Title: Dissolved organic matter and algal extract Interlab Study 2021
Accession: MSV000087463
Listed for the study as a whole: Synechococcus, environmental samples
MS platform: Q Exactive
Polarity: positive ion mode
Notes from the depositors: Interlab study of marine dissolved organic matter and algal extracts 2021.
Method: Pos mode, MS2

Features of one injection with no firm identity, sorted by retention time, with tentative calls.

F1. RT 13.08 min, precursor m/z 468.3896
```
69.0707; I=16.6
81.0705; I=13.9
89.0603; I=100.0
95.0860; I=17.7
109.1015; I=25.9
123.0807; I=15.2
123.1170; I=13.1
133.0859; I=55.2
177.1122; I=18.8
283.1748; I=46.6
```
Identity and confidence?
Fragments with one fitting formula: 123.1170 C9H15+, 109.1015 C8H13+, 95.0860 C7H11+, 89.0603 C4H9O2+, 81.0705 C6H9+, 69.0707 C5H9+. Commonly read as 89.0603 (polyethylene glycol unit), though other structures fit. No confident formula. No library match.

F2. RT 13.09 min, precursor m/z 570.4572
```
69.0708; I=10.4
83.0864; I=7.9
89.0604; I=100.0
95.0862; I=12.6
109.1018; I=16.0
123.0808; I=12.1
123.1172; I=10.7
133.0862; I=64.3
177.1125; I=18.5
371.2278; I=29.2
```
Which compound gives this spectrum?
Tentative composition C29H64NO9+. This scan alone may not settle the call. (p = 0.57).
Peak assignments: 69.0708 C5H9+; 83.0864 C6H11+; 89.0604 C4H9O2+; 95.0862 C7H11+; 109.1018 C8H13+; 123.1172 C9H15+; 177.1125 C8H17O4+; 371.2278 C16H35O9+
Candidates for C29H60O9 [M+NH4]+, with the chance of each: CCCCCCCCCCCC(C)OCCOCCOCCOCCOCCOCCOCCOCCO 0.14; CCCCCCCCCCCCCOCCOCCOCCOCCOCCOCCOCCOCCO 0.08; none of these 0.78

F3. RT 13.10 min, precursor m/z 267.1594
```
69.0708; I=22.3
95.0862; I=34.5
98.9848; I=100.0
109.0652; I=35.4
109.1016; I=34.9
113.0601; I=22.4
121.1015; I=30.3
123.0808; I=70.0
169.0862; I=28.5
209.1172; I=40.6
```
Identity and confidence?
Ion formula C15H23O4+; adduct and structure open. (p = 0.99).
Peak assignments: 69.0708 C5H9+; 95.0862 C7H11+; 109.0652 C7H9O+; 109.1016 C8H13+; 113.0601 C6H9O2+; 169.0862 C9H13O3+ (loss of C6H10O)

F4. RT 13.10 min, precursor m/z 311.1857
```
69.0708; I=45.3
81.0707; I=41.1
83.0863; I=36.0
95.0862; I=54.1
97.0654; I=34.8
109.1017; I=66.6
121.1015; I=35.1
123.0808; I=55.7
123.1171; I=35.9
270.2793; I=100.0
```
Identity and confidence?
Tentative composition C17H27O5+. This ion alone may not settle the call. (p = 0.52).
Peak assignments: 69.0708 C5H9+; 81.0707 C6H9+; 83.0863 C6H11+; 95.0862 C7H11+; 97.0654 C6H9O+; 109.1017 C8H13+; 123.1171 C9H15+

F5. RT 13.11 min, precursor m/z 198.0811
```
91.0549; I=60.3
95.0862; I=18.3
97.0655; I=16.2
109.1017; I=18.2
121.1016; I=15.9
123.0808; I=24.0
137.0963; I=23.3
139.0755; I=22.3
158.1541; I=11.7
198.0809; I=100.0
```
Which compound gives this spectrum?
Ion C7H12N5S+, likely [M+H]+ of C7H11N5S; structure open. This scan alone may not settle the call. (p = 0.83).
Peak assignments: 137.0963 C7H11N3+•; 198.0809 precursor
Candidates for C7H11N5S [M+H]+, with the chance of each: 2-N-cyclopropyl-6-methylsulfanyl-1,3,5-triazine-2,4-diamine, CSc1nc(N)nc(NC2CC2)n1 0.10; 6-methylsulfanyl-2-N-prop-2-enyl-1,3,5-triazine-2,4-diamine, C=CCNc1nc(N)nc(SC)n1 0.08; none of these 0.82

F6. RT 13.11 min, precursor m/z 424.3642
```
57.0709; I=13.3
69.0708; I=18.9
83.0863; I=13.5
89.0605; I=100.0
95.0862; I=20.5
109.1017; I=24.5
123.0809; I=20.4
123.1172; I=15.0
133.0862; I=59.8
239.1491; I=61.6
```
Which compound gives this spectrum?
[M+NH4]+ of C22H46O6; a weak lead is Laureth-5, CCCCCCCCCCCCOCCOCCOCCOCCOCCO or something close to it. This scan alone may not settle the call. (p = 0.69).
Peak assignments: 57.0709 C4H9+; 69.0708 C5H9+; 83.0863 C6H11+; 95.0862 C7H11+; 109.1017 C8H13+; 123.1172 C9H15+
Candidates for C22H46O6 [M+NH4]+, with the chance of each: Laureth-5, CCCCCCCCCCCCOCCOCCOCCOCCOCCO 0.15; CCCCCCCCCCC(C)OCCOCCOCCOCCOCCO 0.06; CCCCCCCCCC(CC)OCCOCCOCCOCCOCCO 0.04; none of these 0.75

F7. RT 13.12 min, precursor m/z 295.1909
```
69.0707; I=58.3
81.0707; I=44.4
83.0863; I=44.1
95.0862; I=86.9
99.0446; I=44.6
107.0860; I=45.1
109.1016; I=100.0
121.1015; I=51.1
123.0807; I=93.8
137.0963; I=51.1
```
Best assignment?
Ion C17H27O4+, likely [M+H]+ of C17H26O4; structure open. (p = 0.88).
Peak assignments: 69.0707 C5H9+; 81.0707 C6H9+; 83.0863 C6H11+; 95.0862 C7H11+; 99.0446 C5H7O2+; 107.0860 C8H11+; 109.1016 C8H13+; 137.0963 C9H13O+

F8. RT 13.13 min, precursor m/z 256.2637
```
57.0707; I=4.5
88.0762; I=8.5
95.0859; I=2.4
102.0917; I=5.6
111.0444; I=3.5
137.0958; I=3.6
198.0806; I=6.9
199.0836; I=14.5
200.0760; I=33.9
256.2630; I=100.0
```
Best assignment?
Fragments with one fitting formula: 88.0762 C4H10NO+, 57.0707 C4H9+. No confident formula. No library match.

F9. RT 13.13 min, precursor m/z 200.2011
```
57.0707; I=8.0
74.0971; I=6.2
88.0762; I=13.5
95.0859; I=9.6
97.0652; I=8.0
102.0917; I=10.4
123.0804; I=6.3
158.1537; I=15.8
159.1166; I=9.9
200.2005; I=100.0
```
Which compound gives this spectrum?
Neutral losses: C3H6 to 158.1537. Fragments with one fitting formula: 88.0762 C4H10NO+, 74.0971 C4H12N+, 57.0707 C4H9+. No confident formula. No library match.

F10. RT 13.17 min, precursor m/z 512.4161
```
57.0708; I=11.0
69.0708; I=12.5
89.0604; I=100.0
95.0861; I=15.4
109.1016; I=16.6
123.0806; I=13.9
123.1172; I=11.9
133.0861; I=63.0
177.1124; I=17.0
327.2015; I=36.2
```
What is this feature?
Ion C26H58NO8+, likely [M+NH4]+ of C26H54O8; structure open. This scan alone may not settle the call. (p = 0.89).
Peak assignments: 57.0708 C4H9+; 69.0708 C5H9+; 89.0604 C4H9O2+; 95.0861 C7H11+; 109.1016 C8H13+; 123.1172 C9H15+; 177.1124 C8H17O4+
Candidates for C26H54O8 [M+NH4]+, with the chance of each: Dodecylheptaglycol, CCCCCCCCCCCCOCCOCCOCCOCCOCCOCCOCCO 0.34; CCCCCCCC(CCCC)OCCOCCOCCOCCOCCOCCOCCO 0.03; none of these 0.63

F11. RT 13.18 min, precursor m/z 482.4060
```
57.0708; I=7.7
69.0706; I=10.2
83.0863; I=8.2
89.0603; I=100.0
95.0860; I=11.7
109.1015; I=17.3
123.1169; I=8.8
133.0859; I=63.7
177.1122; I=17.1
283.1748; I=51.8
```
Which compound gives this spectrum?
Ion C25H56NO7+, likely [M+NH4]+ of C25H52O7; structure open. (p = 0.85).
Peak assignments: 57.0708 C4H9+; 69.0706 C5H9+; 83.0863 C6H11+; 95.0860 C7H11+; 109.1015 C8H13+; 123.1169 C9H15+
Candidates for C25H52O7 [M+NH4]+, with the chance of each: CCCCCCCCCCCCCOCCOCCOCCOCCOCCOCCO 0.13; CCCCCCCCCCCC(C)OCCOCCOCCOCCOCCOCCO (in silico) 0.07; none of these 0.80

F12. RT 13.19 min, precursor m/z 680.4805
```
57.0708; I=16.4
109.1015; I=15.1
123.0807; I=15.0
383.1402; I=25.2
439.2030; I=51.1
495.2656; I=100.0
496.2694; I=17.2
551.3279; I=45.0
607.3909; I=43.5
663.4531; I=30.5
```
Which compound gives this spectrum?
Neutral losses: NH3 to 663.4531. Ranked ion formulas (unconfirmed): C35H70NO9S+, score 0.52. The first would be C35H66O9S as [M+NH4]+. Assuming C35H70NO9S+: fragments: 663.4531 C35H67O9S+, 607.3909 C31H59O9S+, 551.3279 C27H51O9S+, 495.2656 C23H43O9S+, 439.2030 C19H35O9S+, 383.1402 C15H27O9S+, 109.1015 C8H13+, 57.0708 C4H9+. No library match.

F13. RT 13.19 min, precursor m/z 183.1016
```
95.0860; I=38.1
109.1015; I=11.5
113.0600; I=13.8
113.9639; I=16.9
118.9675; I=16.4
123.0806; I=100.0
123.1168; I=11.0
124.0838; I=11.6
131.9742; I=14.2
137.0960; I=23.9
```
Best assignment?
Ion C10H15O3+, likely [M+H]+ of C10H14O3; structure open. (p = 0.85).
Peak assignments: 95.0860 C7H11+ (loss of C3H4O3); 109.1015 C8H13+ (loss of C2H2O3); 113.0600 C6H9O2+ (loss of C4H6O); 137.0960 C9H13O+ (loss of CH2O2)

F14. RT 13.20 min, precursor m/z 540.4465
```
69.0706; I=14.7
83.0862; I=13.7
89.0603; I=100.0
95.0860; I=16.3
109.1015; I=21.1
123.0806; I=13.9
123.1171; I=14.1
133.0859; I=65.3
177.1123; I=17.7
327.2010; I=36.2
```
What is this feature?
Fragments with one fitting formula: 123.1171 C9H15+, 109.1015 C8H13+, 95.0860 C7H11+, 89.0603 C4H9O2+, 83.0862 C6H11+, 69.0706 C5H9+. Commonly read as 89.0603 (polyethylene glycol unit), though other structures fit. No confident formula. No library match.

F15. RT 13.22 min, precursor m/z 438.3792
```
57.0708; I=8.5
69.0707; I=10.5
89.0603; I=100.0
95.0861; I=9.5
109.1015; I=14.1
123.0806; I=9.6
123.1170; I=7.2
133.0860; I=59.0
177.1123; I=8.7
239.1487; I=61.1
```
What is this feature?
Ion C23H52NO6+, likely [M+NH4]+ of C23H48O6; structure open. This scan alone may not settle the call. (p = 0.86).
Peak assignments: 57.0708 C4H9+; 69.0707 C5H9+; 95.0861 C7H11+; 109.1015 C8H13+; 123.1170 C9H15+
Candidates for C23H48O6 [M+NH4]+, with the chance of each: 2-[2-[2-[2-(2-tridecoxyethoxy)ethoxy]ethoxy]ethoxy]ethanol, CCCCCCCCCCCCCOCCOCCOCCOCCOCCO 0.17; CCCCCCCCCCCC(C)OCCOCCOCCOCCOCCO (in silico) 0.04; none of these 0.79

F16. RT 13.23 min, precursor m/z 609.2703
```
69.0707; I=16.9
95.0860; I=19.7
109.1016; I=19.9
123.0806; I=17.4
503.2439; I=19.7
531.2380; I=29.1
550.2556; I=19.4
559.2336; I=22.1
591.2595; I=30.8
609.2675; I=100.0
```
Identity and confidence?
Tentative composition C32H42NaO10+. (p = 0.54).
Peak assignments: 69.0707 C5H9+; 95.0860 C7H11+; 109.1016 C8H13+; 531.2380 C30H36NaO7+ (loss of C2H6O3); 550.2556 C30H39NaO8+•; 591.2595 C32H40NaO9+ (loss of H2O); 609.2675 precursor

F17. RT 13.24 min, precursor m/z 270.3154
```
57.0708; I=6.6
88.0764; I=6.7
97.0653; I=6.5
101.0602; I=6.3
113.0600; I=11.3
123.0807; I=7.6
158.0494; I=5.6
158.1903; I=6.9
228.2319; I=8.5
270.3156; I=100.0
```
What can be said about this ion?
Fragments with one fitting formula: 57.0708 C4H9+. No confident formula. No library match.

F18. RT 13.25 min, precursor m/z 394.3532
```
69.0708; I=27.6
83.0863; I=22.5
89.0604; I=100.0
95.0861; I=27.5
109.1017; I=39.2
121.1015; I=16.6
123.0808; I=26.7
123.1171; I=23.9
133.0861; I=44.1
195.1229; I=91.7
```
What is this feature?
Ion C21H48NO5+, likely [M+NH4]+ of C21H44O5; structure open. This scan alone may not settle the call. (p = 0.85).
Peak assignments: 69.0708 C5H9+; 83.0863 C6H11+; 95.0861 C7H11+; 109.1017 C8H13+; 123.1171 C9H15+; 195.1229 C8H19O5+
Candidates for C21H44O5 [M+NH4]+, with the chance of each: 2-[2-[2-(2-tridecoxyethoxy)ethoxy]ethoxy]ethanol, CCCCCCCCCCCCCOCCOCCOCCOCCO 0.10; 2-[2-[2-(2-tridecan-7-yloxyethoxy)ethoxy]ethoxy]ethanol, CCCCCCC(CCCCCC)OCCOCCOCCOCCO 0.05; CCCCCCCCCCCC(C)OCCOCCOCCOCCO (in silico) 0.04; none of these 0.81

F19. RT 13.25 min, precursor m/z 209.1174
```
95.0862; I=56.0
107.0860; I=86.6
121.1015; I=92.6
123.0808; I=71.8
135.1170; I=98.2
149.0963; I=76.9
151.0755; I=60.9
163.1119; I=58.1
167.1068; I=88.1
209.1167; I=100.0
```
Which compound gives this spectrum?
Neutral losses: C2H2O to 167.1068, CH2O2 to 163.1119, C2H4O2 to 149.0963, C2H2O3 to 135.1170. Fragments with one fitting formula: 135.1170 C10H15+, 107.0860 C8H11+, 95.0862 C7H11+. No confident formula. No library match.

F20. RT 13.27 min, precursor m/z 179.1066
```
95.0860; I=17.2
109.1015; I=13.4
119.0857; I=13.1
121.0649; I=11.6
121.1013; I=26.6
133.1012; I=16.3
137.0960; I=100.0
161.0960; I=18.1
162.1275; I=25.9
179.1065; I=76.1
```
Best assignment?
Ion C11H15O2+, likely [M+H]+ of C11H14O2; structure open. (p = 0.82).
Peak assignments: 95.0860 C7H11+ (loss of C4H4O2); 109.1015 C8H13+ (loss of C3H2O2); 119.0857 C9H11+ (loss of C2H4O2); 121.0649 C8H9O+ (loss of C3H6O); 137.0960 C9H13O+ (loss of C2H2O); 179.1065 precursor
Candidates for C11H14O2 [M+H]+, with the chance of each: 3-acetyl-2,4,4-trimethylcyclohexa-2,5-dien-1-one, CC(=O)C1=C(C)C(=O)C=CC1(C)C 0.16; 2,6-dimethyl-6-(2-oxopropyl)cyclohexa-2,4-dien-1-one, CC(=O)CC1(C)C=CC=C(C)C1=O 0.10; 5-acetyl-4,6,6-trimethylcyclohexa-2,4-dien-1-one, CC(=O)C1=C(C)C=CC(=O)C1(C)C 0.07; none of these 0.67

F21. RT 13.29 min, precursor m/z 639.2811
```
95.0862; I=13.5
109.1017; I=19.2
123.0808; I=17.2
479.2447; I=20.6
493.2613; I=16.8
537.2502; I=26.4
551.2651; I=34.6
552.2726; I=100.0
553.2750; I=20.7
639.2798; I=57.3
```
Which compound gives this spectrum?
Fragments with one fitting formula: 109.1017 C8H13+, 95.0862 C7H11+. Ranked ion formulas (unconfirmed): C35H43O11+, score 0.34. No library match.

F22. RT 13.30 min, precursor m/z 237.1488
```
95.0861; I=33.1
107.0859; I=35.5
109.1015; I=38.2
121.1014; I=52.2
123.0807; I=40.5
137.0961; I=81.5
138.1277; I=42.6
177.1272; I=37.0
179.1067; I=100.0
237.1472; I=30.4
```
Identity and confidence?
Ion C14H21O3+, likely [M+H]+ of C14H20O3; structure open. (p = 0.92).
Peak assignments: 95.0861 C7H11+; 107.0859 C8H11+; 109.1015 C8H13+; 137.0961 C9H13O+; 237.1472 precursor

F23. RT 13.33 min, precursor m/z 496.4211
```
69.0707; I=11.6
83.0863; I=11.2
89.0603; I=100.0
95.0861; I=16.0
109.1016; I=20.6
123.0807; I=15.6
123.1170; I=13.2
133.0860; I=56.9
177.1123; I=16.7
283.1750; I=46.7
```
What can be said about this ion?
Tentative composition C26H58NO7+. (p = 0.67).
Peak assignments: 69.0707 C5H9+; 83.0863 C6H11+; 95.0861 C7H11+; 109.1016 C8H13+; 123.1170 C9H15+
Candidates for C26H54O7 [M+NH4]+, with the chance of each: 3,6,9,12,15,18-Hexaoxadotriacontan-1-ol, CCCCCCCCCCCCCCOCCOCCOCCOCCOCCOCCO 0.41; none of these 0.59

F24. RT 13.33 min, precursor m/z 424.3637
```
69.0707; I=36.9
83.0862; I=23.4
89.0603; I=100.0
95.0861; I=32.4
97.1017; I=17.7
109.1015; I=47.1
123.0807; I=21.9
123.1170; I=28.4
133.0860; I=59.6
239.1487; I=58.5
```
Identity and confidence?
Fragments with one fitting formula: 123.1170 C9H15+, 109.1015 C8H13+, 97.1017 C7H13+, 95.0861 C7H11+, 89.0603 C4H9O2+, 83.0862 C6H11+, 69.0707 C5H9+. Commonly read as 89.0603 (polyethylene glycol unit), though other structures fit. No confident formula. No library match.

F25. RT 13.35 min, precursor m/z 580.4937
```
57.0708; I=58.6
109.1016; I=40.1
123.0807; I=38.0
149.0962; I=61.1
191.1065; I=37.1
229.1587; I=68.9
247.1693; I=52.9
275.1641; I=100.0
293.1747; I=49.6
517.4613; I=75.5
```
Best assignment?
Ion C35H66NO5+, likely [M+NH4]+ of C35H62O5; structure open. (p = 0.88).
Peak assignments: 57.0708 C4H9+; 109.1016 C8H13+; 149.0962 C10H13O+

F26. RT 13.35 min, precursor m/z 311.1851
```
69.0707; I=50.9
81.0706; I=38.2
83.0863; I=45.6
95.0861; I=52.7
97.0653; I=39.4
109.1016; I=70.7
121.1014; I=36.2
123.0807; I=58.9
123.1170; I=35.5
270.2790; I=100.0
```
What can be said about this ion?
Fragments with one fitting formula: 123.1170 C9H15+, 109.1016 C8H13+, 95.0861 C7H11+, 83.0863 C6H11+, 81.0706 C6H9+, 69.0707 C5H9+. No confident formula. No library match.

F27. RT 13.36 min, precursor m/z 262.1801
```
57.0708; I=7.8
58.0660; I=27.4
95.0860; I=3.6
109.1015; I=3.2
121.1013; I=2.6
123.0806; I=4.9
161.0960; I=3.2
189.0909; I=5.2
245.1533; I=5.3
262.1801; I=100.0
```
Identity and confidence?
Tentative composition C16H24NO2+. This scan alone may not settle the call. (p = 0.85).
Peak assignments: 57.0708 C4H9+; 58.0660 C3H8N+; 95.0860 C7H11+; 109.1015 C8H13+; 262.1801 precursor

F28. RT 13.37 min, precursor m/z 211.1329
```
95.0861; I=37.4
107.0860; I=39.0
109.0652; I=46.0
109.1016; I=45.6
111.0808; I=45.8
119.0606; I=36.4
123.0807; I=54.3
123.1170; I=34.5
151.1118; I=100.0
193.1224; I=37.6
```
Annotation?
Tentative composition C12H19O3+. (p = 0.86).
Peak assignments: 95.0861 C7H11+; 107.0860 C8H11+; 109.0652 C7H9O+; 109.1016 C8H13+; 111.0808 C7H11O+; 123.1170 C9H15+ (loss of C3H4O3); 151.1118 C10H15O+ (loss of C2H4O2)

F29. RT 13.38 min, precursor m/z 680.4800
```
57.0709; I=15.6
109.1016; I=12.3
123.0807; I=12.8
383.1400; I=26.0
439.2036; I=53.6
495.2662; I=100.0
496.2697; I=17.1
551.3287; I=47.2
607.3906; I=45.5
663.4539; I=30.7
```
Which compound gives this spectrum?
Tentative composition C42H67NO4P+. This ion alone may not settle the call.

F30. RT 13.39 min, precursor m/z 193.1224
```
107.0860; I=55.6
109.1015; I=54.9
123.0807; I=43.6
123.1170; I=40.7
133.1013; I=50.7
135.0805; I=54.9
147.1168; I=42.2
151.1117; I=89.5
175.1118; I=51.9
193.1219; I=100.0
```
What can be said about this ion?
Neutral losses: H2O to 175.1118, C2H2O to 151.1117, CH2O2 to 147.1168. Fragments with one fitting formula: 123.1170 C9H15+, 109.1015 C8H13+, 107.0860 C8H11+. No confident formula. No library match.

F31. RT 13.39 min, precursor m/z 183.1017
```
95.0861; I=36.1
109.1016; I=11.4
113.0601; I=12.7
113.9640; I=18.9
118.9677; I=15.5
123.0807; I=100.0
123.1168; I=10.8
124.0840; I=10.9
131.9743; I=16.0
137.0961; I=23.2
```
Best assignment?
Ion C10H15O3+, likely [M+H]+ of C10H14O3; structure open. (p = 0.84).
Peak assignments: 95.0861 C7H11+ (loss of C3H4O3); 109.1016 C8H13+ (loss of C2H2O3); 113.0601 C6H9O2+ (loss of C4H6O); 137.0961 C9H13O+ (loss of CH2O2)

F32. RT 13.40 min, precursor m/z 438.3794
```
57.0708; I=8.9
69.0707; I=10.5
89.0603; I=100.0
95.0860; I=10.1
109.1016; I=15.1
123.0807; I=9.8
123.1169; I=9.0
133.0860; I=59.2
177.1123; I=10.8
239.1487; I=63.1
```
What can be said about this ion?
Ion C23H52NO6+, likely [M+NH4]+ of C23H48O6; structure open. Class: Organooxygen compounds. (p = 0.90).
Peak assignments: 57.0708 C4H9+; 69.0707 C5H9+; 95.0860 C7H11+; 109.1016 C8H13+; 123.1169 C9H15+
Candidates for C23H48O6 [M+NH4]+, with the chance of each: 2-[2-[2-[2-(2-tridecoxyethoxy)ethoxy]ethoxy]ethoxy]ethanol, CCCCCCCCCCCCCOCCOCCOCCOCCOCCO 0.30; none of these 0.70

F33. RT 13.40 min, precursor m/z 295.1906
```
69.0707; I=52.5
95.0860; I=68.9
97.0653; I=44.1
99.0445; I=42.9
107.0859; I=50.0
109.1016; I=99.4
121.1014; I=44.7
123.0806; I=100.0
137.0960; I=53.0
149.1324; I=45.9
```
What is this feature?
Ion C17H27O4+, likely [M+H]+ of C17H26O4; structure open. (p = 0.87).
Peak assignments: 69.0707 C5H9+; 95.0860 C7H11+; 97.0653 C6H9O+; 99.0445 C5H7O2+; 107.0859 C8H11+; 109.1016 C8H13+; 137.0960 C9H13O+

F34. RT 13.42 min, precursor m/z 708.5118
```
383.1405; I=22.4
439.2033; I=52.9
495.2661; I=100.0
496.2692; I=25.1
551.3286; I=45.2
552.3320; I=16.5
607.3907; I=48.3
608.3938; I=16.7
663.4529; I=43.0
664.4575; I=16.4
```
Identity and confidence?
Neutral losses: C2H7N to 663.4529. No confident formula. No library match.
